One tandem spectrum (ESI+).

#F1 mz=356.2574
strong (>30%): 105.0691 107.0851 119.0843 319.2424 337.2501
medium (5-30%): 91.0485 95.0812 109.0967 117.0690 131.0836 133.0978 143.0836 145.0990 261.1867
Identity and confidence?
Best ion formula, uncertain: C21H35NNaO2+. Confidence 0.60. Retention 1002 s.
Peak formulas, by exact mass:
105.0691 = C8H9+
107.0851 = C8H11+
117.0690 = C9H9+
261.1867 = C17H25O2+ loss of C4H10NNa

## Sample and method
Source: Streptomyces
MS platform: GCT
Setting: marine sponge-associated
Material: bacterial culture isolated from marine sponge
Dataset: Streptomyces from around Sabang island
